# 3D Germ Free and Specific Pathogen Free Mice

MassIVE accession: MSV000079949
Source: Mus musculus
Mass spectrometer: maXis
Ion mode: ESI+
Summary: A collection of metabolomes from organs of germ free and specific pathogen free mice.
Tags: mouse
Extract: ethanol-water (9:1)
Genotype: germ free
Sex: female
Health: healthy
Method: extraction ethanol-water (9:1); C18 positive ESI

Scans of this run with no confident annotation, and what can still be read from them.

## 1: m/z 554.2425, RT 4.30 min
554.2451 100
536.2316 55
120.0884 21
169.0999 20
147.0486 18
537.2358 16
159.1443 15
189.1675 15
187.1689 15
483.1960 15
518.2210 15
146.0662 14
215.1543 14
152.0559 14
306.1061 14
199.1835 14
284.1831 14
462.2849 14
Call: Neutral losses: H2O to 536.2316, 2 H2O to 518.2210. No formula scored well. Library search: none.

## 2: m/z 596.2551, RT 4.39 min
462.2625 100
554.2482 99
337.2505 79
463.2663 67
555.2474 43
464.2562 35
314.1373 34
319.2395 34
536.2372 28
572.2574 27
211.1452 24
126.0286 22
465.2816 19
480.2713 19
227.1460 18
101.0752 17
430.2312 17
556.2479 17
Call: Tentative composition C26H46NO10S2+.

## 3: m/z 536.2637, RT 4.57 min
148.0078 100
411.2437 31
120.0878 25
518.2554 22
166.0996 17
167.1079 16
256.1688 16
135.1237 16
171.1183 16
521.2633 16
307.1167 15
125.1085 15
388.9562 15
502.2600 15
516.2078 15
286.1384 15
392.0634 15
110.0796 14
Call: Tentative composition C26H43NNaO7S+.

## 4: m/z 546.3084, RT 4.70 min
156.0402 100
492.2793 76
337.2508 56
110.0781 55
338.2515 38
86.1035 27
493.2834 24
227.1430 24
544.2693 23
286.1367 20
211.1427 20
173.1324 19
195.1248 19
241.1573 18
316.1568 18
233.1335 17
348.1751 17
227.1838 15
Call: Tentative composition C27H48NO8S+.

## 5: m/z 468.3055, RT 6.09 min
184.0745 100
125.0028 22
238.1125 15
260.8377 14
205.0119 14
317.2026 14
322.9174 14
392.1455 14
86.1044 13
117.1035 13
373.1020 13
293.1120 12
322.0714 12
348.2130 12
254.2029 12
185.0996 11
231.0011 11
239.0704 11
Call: Tentative composition C22H47NO7P+. A better scan would help confirm this.

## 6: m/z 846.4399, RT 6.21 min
437.1925 100 C33H25O+
415.2094 37 C24H31O6+
119.0890 26
281.1407 19 C18H19NO2+•
416.2166 17
135.0843 16
432.2589 12 C21H38NO8+
169.7885 10
255.0917 10
120.0938 9
540.9729 9
808.0378 9
396.1878 9 C16H30NO10+
217.1815 9
105.1176 9
283.1458 9
396.9557 9
540.0209 9
Call: Tentative composition C48H64NO12+. This ion alone may not settle the call.

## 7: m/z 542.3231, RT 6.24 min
184.0761 100 C12H10NO+
125.0061 18
185.0788 12
86.1048 10
258.1168 9
355.0331 8
290.0648 8
244.0978 6 C14H14NO3+
384.1418 6
437.1917 6
316.9451 6
110.0758 5
259.1077 5 C12H20O4P+
280.1702 5 C19H22NO+
159.1396 5
331.6821 5
401.0496 5
464.0765 5
Call: Probably LPC 20:5, C28H48NO7P, as [M+H]+.

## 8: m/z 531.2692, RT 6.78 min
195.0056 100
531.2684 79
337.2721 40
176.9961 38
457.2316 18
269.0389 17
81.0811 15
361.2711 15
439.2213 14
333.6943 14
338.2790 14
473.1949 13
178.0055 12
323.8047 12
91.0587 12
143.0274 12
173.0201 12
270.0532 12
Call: Tentative composition C24H45NaO9P+.

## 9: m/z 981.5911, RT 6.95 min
502.2883 100
503.2937 40
459.2457 18
544.3363 15
480.3027 14
104.1145 12
504.2960 11
545.3417 10
339.2858 9 C19H40NaO3+
460.2477 7
522.3591 6
503.3428 6
441.2406 5
498.3447 5
496.3404 5
524.2740 5
56.0390 4
501.9414 4
Call: A weak lead: LPE 18:1, C23H46NO7P, [2M+Na]+. This ion alone may not settle the call.

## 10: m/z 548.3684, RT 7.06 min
184.0752 100 C12H10NO+
125.0047 13
185.0824 12 C12H11NO+•
366.3016 11 C22H40NO3+
95.0916 11
548.3660 8 C28H55NO7P+ precursor
259.0367 8 C10H12O6P+
133.9041 8
115.0286 8
322.2726 7 C20H36NO2+
129.1061 7
365.3021 7
133.1048 7
249.2045 7 C13H29O4+
278.1038 7
321.2451 7
98.9957 7
379.3159 7
Call: A weak lead: LPC 20:2 or its isomer PC O-20:2, C28H54NO7P, [M+H]+.

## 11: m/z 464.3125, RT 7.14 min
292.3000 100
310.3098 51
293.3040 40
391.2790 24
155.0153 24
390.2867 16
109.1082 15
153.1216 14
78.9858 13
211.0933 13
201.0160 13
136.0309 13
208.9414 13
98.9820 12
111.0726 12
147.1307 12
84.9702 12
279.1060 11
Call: A weak lead: LPE O-18:2, C23H46NO6P, [M+H]+.

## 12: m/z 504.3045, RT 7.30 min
341.3050 100 C21H41O3+
120.9719 45
342.3062 36
461.2628 35 C21H43NaO7P+ loss of C2H5N
164.0101 22
343.3028 20
343.3246 17
184.9348 14
363.2845 13
237.1474 13
195.1022 12 C11H15O3+
101.0312 12
209.1827 12
195.0019 12 C3H9NaO6P+
139.1152 11
97.1161 11
215.1354 11
85.1076 11
Call: A weak lead: LPE 18:0, C23H48NO7P, [M+Na]+.

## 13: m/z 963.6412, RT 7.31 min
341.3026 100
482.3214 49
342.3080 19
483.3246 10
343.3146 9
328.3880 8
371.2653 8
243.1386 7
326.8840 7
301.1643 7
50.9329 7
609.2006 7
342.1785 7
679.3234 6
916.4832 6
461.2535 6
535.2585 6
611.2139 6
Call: Tentative composition C46H97N2O14P2+. A better scan would help confirm this.

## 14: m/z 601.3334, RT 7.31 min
341.3050 100 C21H41O3+
342.3076 37
341.3800 22
461.2603 16
261.0477 13
161.8741 10
173.0206 10 C3H10O6P+
120.0977 9
164.0156 9
297.1315 9 C15H21O6+
535.2585 9
155.0177 9 C3H7O7+
504.3098 9
320.2548 8
104.1151 8
411.2117 8 C18H36O8P+
111.1312 8
342.3808 8
Call: A weak lead: LPI 18:0, C27H53O12P, [M+H]+.

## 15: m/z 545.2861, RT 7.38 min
461.2632 100 C21H43NaO7P+ loss of C4H4O2
341.3033 52 C21H41O3+
208.0027 42
443.2501 36
487.2769 28 C23H45NaO7P+ loss of C2H2O2
342.3068 26
462.2636 18
477.2225 17 C20H39NaO9P+ loss of C5H8
488.2679 12
462.2092 11
530.2782 11
444.2422 11
534.2600 10
146.9855 10
462.7144 10
325.1287 10
462.3283 10
495.2337 10
Call: Tentative composition C25H47NaO9P+. This ion alone may not settle the call.

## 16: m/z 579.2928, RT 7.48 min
301.1423 100
302.1434 27
303.1408 13 C12H24NaO7+
203.0191 7 C7H7O7+
525.3700 7
291.1893 7
319.1538 6 C18H23O5+
457.2878 6
415.1070 6
521.2922 6 C32H41O6+ loss of H3NaO2
308.2708 6
227.1325 5
184.0744 5
301.1810 5 C19H25O3+
506.3643 5
251.0942 5
522.2684 5
304.2252 5
Call: Tentative composition C32H44NaO8+.

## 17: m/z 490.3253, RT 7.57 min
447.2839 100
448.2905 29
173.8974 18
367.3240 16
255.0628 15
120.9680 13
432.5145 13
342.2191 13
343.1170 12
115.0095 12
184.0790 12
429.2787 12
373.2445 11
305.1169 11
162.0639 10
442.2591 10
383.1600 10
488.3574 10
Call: Tentative composition C23H50NNaO6P+. A better scan would help confirm this.

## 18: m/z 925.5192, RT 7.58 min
337.2722 100 C21H37O3+
922.0039 65
338.2773 51
923.0131 29
339.2847 18
142.9392 15
550.3845 14 C32H54O7+•
292.1059 14
413.2703 14 C26H37O4+
252.2389 13
537.3920 13 C28H58O7P+
629.0244 13
455.4913 13
508.2984 13 C35H40O3+•
546.3440 13
547.3422 13 C28H52O8P+
104.1078 12
337.1013 12
Call: [M+H]+ of C45H82O15P2; probably CCCCCC=CCC=CCCCCCCCC(=O)OCC(O)COP(=O)(O)OCC(O)COP(=O)(O)OCC(O)COC(=O)CCCCCCCC=CCC=CCCCCC or a near isomer. Class: Glycerophospholipids.
Possible structures for C45H82O15P2 [M+H]+ (probability): CCCCCC=CCC=CCCCCCCCC(=O)OCC(O)COP(=O)(O)OCC(O)COP(=O)(O)OCC(O)COC(=O)CCCCCCCC=CCC=CCCCCC (0.43); CCC=CCC=CCC=CCCCCCCCC(=O)OCC(O)COP(=O)(O)OCC(O)COP(=O)(O)OCC(O)COC(=O)CCCCCCCC=CCCCCCCCC (0.06); DLCL 36:4, CCCCCC=CC=CCCCCCCCCC(=O)OCC(O)COP(=O)(O)OCC(O)COP(=O)(O)OCC(O)COC(=O)CCCCCCCCC=CC=CCCCCC (0.05); CCC=CC=CC=CCCCCCCCCCC(=O)OCC(O)COP(=O)(O)OCC(O)COP(=O)(O)OCC(O)COC(=O)CCCCCCCCCC=CCCCCCC (0.05); CCC=CCC=CCC=CCCCCCCCC(=O)OCC(O)COP(=O)(O)OCC(O)COP(=O)(O)OCC(O)COC(=O)CCCCCCCCCC=CCCCCCC (0.04); other (0.37)

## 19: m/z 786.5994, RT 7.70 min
184.0762 100 C12H10NO+
604.5359 16
786.6013 13 C44H85NO8P+ precursor
209.1658 8
537.3911 8 C28H58O7P+
784.5844 7
447.2458 7
203.1297 6
349.2643 6
149.0078 6
312.9480 6
363.2433 6
392.9695 5
538.4327 5
203.0703 5 C12H11O3+
368.2920 5 C18H43NO4P+
185.0794 5
537.4336 5
Call: Tentative composition C44H85NO8P+.

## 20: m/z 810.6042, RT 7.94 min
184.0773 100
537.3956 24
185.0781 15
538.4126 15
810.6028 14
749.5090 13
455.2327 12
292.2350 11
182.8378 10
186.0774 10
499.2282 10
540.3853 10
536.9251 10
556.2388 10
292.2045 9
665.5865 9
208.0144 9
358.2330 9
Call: Composition C46H85NO8P+; not identified further. A better scan would help confirm this.

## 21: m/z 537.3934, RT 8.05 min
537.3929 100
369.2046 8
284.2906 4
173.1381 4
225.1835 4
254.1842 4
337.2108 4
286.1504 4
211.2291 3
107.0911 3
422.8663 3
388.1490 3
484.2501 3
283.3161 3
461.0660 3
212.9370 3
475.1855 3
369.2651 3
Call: Tentative composition C35H53O4+.

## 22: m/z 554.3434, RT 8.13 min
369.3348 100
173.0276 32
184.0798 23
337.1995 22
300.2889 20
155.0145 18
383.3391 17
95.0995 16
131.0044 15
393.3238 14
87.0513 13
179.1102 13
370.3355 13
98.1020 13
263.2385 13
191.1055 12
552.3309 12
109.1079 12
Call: Tentative composition C26H53NO9P+.

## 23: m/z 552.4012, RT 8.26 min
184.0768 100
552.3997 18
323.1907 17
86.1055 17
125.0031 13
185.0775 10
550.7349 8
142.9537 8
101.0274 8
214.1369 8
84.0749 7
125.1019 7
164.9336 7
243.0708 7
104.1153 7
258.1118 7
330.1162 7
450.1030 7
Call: Composition C28H59NO7P+; not identified further.

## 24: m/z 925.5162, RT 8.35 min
337.2728 100 C21H37O3+
922.0107 42
338.2728 35
923.0085 12
537.3893 11 C28H58O7P+
473.2614 10
339.2778 10
478.3139 9
403.2845 9 C25H39O4+
146.0426 8
418.6982 8
658.0167 8
121.1056 7
291.0022 7 C6H13O9P2+
474.3702 7
538.3967 7
525.2426 7
413.1846 7 C17H35O7P2+
Call: [M+H]+ of C45H82O15P2; probably CCCCCC=CCC=CCCCCCCCC(=O)OCC(O)COP(=O)(O)OCC(O)COP(=O)(O)OCC(O)COC(=O)CCCCCCCC=CCC=CCCCCC or a near isomer. A better scan would help confirm this.
Possible structures for C45H82O15P2 [M+H]+ (probability): CCCCCC=CCC=CCCCCCCCC(=O)OCC(O)COP(=O)(O)OCC(O)COP(=O)(O)OCC(O)COC(=O)CCCCCCCC=CCC=CCCCCC (0.26); CCC=CC=CC=CCCCCCCCCCC(=O)OCC(O)COP(=O)(O)OCC(O)COP(=O)(O)OCC(O)COC(=O)CCCCCCCCCC=CCCCCCC (0.04); CCC=CCC=CCC=CCCCCCCCC(=O)OCC(O)COP(=O)(O)OCC(O)COP(=O)(O)OCC(O)COC(=O)CCCCCCCC=CCCCCCCCC (0.03); CCC=CCC=CCC=CCCCCCCCC(=O)OCC(O)COP(=O)(O)OCC(O)COP(=O)(O)OCC(O)COC(=O)CCCCCCCCCC=CCCCCCC (0.03); CCCCCC=CCC=CCC=CCCCCC(=O)OCC(O)COP(=O)(O)OCC(O)COP(=O)(O)OCC(O)COC(=O)CCCCCCCCCC=CCCCCCC (0.03); other (0.61)

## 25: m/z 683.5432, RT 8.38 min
353.2647 100 C19H38NaO4+
354.2708 36
351.2484 13 C19H36NaO4+
351.2768 11
305.2557 7
353.1792 6
211.8361 6
350.7756 5
324.2944 5
204.0882 5
260.8251 5
205.1118 5
282.1762 5
263.2997 5
282.2791 5
593.4080 5
99.1323 5
138.0693 5
Call: Composition C38H76NaO8+; not identified further. A better scan would help confirm this.
